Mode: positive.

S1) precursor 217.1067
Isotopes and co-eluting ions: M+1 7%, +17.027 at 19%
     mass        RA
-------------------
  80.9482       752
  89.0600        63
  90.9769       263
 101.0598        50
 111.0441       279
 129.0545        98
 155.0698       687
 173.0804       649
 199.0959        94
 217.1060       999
C10H17O5+; most likely C10H16O5 as [M+H]+. No structure assigned. (p = 0.79). Eluted at 19.1 min. Energy setting: 25.
Structure candidates, most likely first: 29% Lactone G (AA-DEG), O=C1CCCCC(=O)OCCOCCO1 as [M+H]+; 5% bis(2-hydroxyethyl) hexanedioate, O=C(CCCCC(=O)OCCO)OCCO as [M+H-H2O]+; 66% none of these
Peaks: m/z 217.1060 C10H17O5+ (precursor); m/z 199.0959 C10H15O4+ (loss of H2O); m/z 173.0804 C8H13O4+ (loss of C2H4O); m/z 155.0698 C8H11O3+ (loss of C2H6O2); m/z 129.0545 C6H9O3+ (loss of C4H8O2); m/z 111.0441 C6H7O2+; m/z 101.0598 C5H9O2+; m/z 89.0600 C4H9O2+

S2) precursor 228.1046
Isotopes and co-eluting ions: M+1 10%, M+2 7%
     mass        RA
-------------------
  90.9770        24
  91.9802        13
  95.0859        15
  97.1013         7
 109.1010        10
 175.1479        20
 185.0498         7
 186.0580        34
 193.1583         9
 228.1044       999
Mass differences fit C3H6 to 186.0580. By mass alone: 109.1010 C8H13+, 97.1013 C7H13+, 95.0859 C7H11+. Eluted at 19.2 min. Energy setting: 25.

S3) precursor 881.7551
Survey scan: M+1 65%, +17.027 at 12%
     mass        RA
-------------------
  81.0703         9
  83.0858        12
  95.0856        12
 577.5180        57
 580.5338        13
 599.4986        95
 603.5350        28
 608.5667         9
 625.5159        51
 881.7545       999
Ion formula C55H102NaO6+; adduct and structure open. Likely class: Glycerolipids. (p = 0.98). Eluted at 19.2 min. Energy setting: 25.
Peaks: m/z 881.7545 C55H102NaO6+ (precursor); m/z 625.5159 C39H70NaO4+; m/z 603.5350 C39H71O4+; m/z 95.0856 C7H11+; m/z 83.0858 C6H11+; m/z 81.0703 C6H9+

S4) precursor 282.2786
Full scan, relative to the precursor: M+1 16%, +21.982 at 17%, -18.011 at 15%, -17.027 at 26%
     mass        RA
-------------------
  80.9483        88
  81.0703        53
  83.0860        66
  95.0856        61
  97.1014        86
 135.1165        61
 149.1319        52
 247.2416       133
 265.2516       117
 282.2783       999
Tentatively the lipid FA 18:1 amide (C18H35NO, [M+H]+). (p = 0.62). Eluted at 19.2 min. Energy setting: 25.
Peaks: m/z 282.2783 C18H36NO+ (precursor); m/z 247.2416 C18H31+ (loss of H2O + NH3); m/z 149.1319 C11H17+; m/z 135.1165 C10H15+; m/z 97.1014 C7H13+; m/z 95.0856 C7H11+; m/z 83.0860 C6H11+; m/z 81.0703 C6H9+

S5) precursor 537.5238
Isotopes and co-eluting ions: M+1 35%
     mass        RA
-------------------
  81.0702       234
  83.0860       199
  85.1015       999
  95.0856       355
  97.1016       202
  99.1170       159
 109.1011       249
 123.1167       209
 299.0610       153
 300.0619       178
Ranked ion formulas (unconfirmed): C35H69O3+ (score 0.77, explains 73%). Top candidate: [M+H]+ of C35H68O3. If C35H69O3+: main product ions: 123.1167 C9H15+, 109.1011 C8H13+, 99.1170 C7H15+, 97.1016 C7H13+, 95.0856 C7H11+, 85.1015 C6H13+, 83.0860 C6H11+, 81.0702 C6H9+. Eluted at 19.2 min. Energy setting: 25.

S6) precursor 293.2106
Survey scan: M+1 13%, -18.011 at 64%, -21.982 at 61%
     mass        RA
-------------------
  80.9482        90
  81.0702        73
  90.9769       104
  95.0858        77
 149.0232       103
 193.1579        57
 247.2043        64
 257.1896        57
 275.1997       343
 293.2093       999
Mass differences fit 2 H2O to 257.1896. By mass alone: 95.0858 C7H11+, 81.0702 C6H9+. Eluted at 19.2 min. Energy setting: 25.

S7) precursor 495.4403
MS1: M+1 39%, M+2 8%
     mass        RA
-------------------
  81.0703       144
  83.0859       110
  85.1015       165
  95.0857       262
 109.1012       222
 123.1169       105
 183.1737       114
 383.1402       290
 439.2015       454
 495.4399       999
By mass alone: 123.1169 C9H15+, 109.1012 C8H13+, 95.0857 C7H11+, 85.1015 C6H13+, 83.0859 C6H11+, 81.0703 C6H9+. Eluted at 19.2 min. Energy setting: 25.

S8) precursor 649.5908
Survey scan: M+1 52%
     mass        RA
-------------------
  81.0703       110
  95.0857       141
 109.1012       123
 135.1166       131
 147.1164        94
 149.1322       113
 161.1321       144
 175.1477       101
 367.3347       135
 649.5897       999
C45H77O2+; most likely C45H76O2 as [M+H]+. No structure assigned. (p = 0.79). Eluted at 19.2 min. Energy setting: 25.
Peaks: m/z 649.5897 C45H77O2+ (precursor); m/z 175.1477 C13H19+; m/z 161.1321 C12H17+; m/z 149.1322 C11H17+; m/z 147.1164 C11H15+; m/z 135.1166 C10H15+; m/z 109.1012 C8H13+; m/z 95.0857 C7H11+; m/z 81.0703 C6H9+

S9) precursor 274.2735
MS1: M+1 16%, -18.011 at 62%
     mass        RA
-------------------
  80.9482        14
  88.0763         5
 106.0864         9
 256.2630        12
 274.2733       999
Ion formula C16H36NO2+; adduct and structure open. (p = 1.00). Eluted at 19.2 min. Energy setting: 25.
Peaks: m/z 274.2733 C16H36NO2+ (precursor); m/z 256.2630 C16H34NO+ (loss of H2O); m/z 106.0864 C4H12NO2+; m/z 88.0763 C4H10NO+

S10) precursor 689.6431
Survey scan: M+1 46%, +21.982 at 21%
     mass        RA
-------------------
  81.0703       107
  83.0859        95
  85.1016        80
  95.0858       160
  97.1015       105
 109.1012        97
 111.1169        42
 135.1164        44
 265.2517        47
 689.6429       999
Tentative composition C45H85O4+. (p = 0.88). Eluted at 19.2 min. Energy setting: 25.
Peaks: m/z 689.6429 C45H85O4+ (precursor); m/z 135.1164 C10H15+; m/z 111.1169 C8H15+; m/z 109.1012 C8H13+; m/z 97.1015 C7H13+; m/z 95.0858 C7H11+; m/z 85.1016 C6H13+; m/z 83.0859 C6H11+; m/z 81.0703 C6H9+

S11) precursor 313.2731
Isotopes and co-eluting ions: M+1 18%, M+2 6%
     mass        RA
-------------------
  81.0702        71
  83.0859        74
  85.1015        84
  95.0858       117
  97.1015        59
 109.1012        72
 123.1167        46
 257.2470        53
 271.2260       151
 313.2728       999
Likely the lipid MG 16:0 (C19H38O4, [M+H-H2O]+). (p = 0.72). Eluted at 19.2 min. Energy setting: 25.
Peaks: m/z 313.2728 C19H37O3+ (precursor); m/z 271.2260 C16H31O3+ (loss of C3H6); m/z 257.2470 C16H33O2+ (loss of C3H4O); m/z 123.1167 C9H15+; m/z 109.1012 C8H13+; m/z 97.1015 C7H13+; m/z 95.0858 C7H11+; m/z 85.1015 C6H13+; m/z 83.0859 C6H11+; m/z 81.0702 C6H9+

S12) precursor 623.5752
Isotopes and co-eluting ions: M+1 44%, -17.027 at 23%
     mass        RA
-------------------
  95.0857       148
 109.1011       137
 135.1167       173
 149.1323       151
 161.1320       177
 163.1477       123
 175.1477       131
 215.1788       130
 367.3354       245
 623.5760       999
Tentative composition C43H75O2+. (p = 0.52). Eluted at 19.2 min. Energy setting: 25.
Structure candidates for C43H74O2 [M+H]+, most likely first: 17% CCCCCCCCCCCCCCCC(=O)OC1CCC2(C)C(=CCC3C2CCC2(C)C(C(C)CCC=C(C)C)CCC32)C1; 83% none of these
Peaks: m/z 623.5760 C43H75O2+ (precursor); m/z 367.3354 C27H43+; m/z 215.1788 C16H23+; m/z 175.1477 C13H19+; m/z 163.1477 C12H19+; m/z 161.1320 C12H17+; m/z 149.1323 C11H17+; m/z 135.1167 C10H15+; m/z 109.1011 C8H13+; m/z 95.0857 C7H11+

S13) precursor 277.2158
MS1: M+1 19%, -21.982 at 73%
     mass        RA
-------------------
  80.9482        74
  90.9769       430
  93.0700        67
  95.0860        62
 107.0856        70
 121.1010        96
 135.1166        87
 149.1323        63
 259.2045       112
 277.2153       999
Ion formula C18H29O2+; adduct and structure open. Likely class: Fatty Acyls. (p = 1.00). Eluted at 19.2 min. Energy setting: 25.
Peaks: m/z 277.2153 C18H29O2+ (precursor); m/z 149.1323 C11H17+; m/z 135.1166 C10H15+; m/z 121.1010 C9H13+; m/z 107.0856 C8H11+; m/z 95.0860 C7H11+; m/z 93.0700 C7H9+

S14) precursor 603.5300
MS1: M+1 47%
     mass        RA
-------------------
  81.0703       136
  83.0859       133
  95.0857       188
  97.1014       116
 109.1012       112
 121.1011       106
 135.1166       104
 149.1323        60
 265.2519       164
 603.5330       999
By mass alone: 149.1323 C11H17+, 135.1166 C10H15+, 121.1011 C9H13+, 109.1012 C8H13+, 97.1014 C7H13+, 95.0857 C7H11+, 83.0859 C6H11+, 81.0703 C6H9+. Eluted at 19.2 min. Energy setting: 25.

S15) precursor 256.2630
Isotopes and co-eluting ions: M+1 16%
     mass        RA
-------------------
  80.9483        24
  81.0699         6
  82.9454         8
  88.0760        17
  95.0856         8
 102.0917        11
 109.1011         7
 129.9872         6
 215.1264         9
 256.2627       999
Tentative composition C16H34NO+. (p = 0.56). Eluted at 19.2 min. Energy setting: 25.
Structure candidates for C16H33NO [M+H]+, most likely first: 30% Palmitamide, CCCCCCCCCCCCCCCC(N)=O; 70% none of these
Peaks: m/z 256.2627 C16H34NO+ (precursor); m/z 109.1011 C8H13+; m/z 102.0917 C5H12NO+; m/z 95.0856 C7H11+; m/z 88.0760 C4H10NO+; m/z 81.0699 C6H9+

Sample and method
Sample origin: Homo sapiens
MS platform: ABI Sciex 6600 TripleTOF
Genotype: wild type
Strain: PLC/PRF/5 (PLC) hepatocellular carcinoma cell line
Material: Cultured cells
Sample: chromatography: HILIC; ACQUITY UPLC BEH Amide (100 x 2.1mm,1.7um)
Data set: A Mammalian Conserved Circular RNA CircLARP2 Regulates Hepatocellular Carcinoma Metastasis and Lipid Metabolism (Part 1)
